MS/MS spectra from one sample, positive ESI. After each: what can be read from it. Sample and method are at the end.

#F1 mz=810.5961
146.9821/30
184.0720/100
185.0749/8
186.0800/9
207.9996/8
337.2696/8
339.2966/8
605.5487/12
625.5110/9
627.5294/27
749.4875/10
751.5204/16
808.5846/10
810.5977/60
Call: Probably PC 38:4, C46H84NO8P, as [M+H]+. (p = 0.74). Elutes at 10.9 min.

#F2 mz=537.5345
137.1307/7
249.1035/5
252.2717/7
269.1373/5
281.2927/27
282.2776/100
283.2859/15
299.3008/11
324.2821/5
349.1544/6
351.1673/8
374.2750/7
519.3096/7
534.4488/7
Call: Fragments: 282.2776 C18H36NO+, 281.2927 C18H37N2+, 137.1307 C10H17+. [M+H]+ of C34H68N2O2; a weak lead is N-[2-(hexadecanoylamino)ethyl]hexadecanamide, CCCCCCCCCCCCCCCC(=O)NCCNC(=O)CCCCCCCCCCCCCCC or something close to it. Likely class: Fatty Acyls. (p = 0.69). Elutes at 11.1 min.
Possible structures for C34H68N2O2 [M+H]+ (probability): 0.69 N-[2-(hexadecanoylamino)ethyl]hexadecanamide, CCCCCCCCCCCCCCCC(=O)NCCNC(=O)CCCCCCCCCCCCCCC; 0.31 something else

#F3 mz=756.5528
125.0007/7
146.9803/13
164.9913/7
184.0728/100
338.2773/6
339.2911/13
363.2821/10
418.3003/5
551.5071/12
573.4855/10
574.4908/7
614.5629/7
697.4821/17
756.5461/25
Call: Probably PC 34:3, C42H78NO8P, as [M+H]+. (p = 0.74). Elutes at 11.1 min.

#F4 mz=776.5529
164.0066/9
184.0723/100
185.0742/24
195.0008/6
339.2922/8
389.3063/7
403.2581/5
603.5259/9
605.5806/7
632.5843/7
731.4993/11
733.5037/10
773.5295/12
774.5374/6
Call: Tentative composition C45H79NO7P+. A better scan would help confirm this. (p = 0.70). Elutes at 11.3 min.

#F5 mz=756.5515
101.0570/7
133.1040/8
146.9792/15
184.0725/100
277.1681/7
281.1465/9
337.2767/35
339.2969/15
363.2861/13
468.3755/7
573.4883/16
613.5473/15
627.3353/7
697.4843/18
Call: Probably PC 34:3, C42H78NO8P, as [M+H]+. (p = 0.74). Elutes at 11.6 min.

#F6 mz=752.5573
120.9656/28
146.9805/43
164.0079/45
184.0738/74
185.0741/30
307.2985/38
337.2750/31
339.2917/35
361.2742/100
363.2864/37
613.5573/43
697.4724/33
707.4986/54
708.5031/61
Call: Peaks explained: 707.4986 C41H72O7P+, 361.2742 C23H37O3+. Tentative composition C43H79NO7P+. Likely class: Glycerophospholipids. (p = 0.74). Elutes at 10.5 min.

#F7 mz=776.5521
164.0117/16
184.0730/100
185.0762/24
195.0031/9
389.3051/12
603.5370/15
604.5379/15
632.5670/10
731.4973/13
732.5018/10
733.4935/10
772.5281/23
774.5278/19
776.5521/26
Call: Tentative composition C45H79NO7P+. A better scan would help confirm this. (p = 0.72). Elutes at 11.2 min.

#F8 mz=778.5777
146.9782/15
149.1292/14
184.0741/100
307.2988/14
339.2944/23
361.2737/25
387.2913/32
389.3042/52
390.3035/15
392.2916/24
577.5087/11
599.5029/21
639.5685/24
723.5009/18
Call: Ion C45H81NO7P+, likely [M+H]+ of C45H80NO7P; structure open. Likely class: Glycerophospholipids. A better scan would help confirm this. (p = 0.85). Elutes at 10.5 min.

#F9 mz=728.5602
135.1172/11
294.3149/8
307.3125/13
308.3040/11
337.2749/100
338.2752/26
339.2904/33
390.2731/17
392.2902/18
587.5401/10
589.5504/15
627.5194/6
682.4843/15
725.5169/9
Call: Peaks explained: 339.2904 C21H39O3+, 337.2749 C21H37O3+. Ion C41H79NO7P+, likely [M+H]+ of C41H78NO7P; structure open. Likely class: Glycerophospholipids. (p = 0.98). Elutes at 11.3 min.

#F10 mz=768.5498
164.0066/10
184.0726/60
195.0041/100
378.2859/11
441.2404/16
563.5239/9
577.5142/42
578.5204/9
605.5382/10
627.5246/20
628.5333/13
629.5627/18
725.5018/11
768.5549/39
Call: Tentative composition C43H79NO8P+. Likely class: Glycerophospholipids. (p = 0.74). Elutes at 11.4 min.

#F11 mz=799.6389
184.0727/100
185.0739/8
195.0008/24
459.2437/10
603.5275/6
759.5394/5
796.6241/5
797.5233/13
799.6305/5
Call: Tentatively the lipid PC O-38:3 (C46H88NO7P, [M+H]+). What was isolated is the M+1 isotope of that ion. (p = 0.68). Elutes at 10.6 min.

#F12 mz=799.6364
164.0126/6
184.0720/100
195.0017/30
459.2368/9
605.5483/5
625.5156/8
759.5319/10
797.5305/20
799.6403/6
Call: Probably PC O-38:3, C46H88NO7P, as [M+H]+. What was isolated is the M+1 isotope of that ion. (p = 0.75). Elutes at 10.7 min.

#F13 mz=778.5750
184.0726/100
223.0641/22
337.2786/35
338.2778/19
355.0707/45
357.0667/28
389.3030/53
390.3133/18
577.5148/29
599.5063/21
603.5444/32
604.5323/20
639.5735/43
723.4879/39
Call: Tentative composition C45H81NO7P+. Likely class: Glycerophospholipids. A better scan would help confirm this. (p = 0.89). Elutes at 10.6 min.

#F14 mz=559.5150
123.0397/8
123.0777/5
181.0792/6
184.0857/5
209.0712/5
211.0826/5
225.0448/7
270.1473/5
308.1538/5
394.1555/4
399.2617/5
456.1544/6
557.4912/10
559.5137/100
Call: Tentative composition C34H68N2NaO2+. This ion alone may not settle the call. Elutes at 11.2 min.

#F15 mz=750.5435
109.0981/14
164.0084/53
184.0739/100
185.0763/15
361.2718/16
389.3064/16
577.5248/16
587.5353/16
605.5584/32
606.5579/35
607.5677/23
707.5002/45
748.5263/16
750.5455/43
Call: Tentative composition C43H77NO7P+. A better scan would help confirm this. (p = 0.73). Elutes at 11.4 min.

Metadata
Organism: Homo sapiens
Instrument: maXis
Run details: blank or medium control
Clinical group: cystic fibrosis
Method: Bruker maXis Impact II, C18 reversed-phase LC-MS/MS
Material: sputum
Extract: ethyl acetate and methanol
Title: Longitudinal CF Sputum Samples
Repository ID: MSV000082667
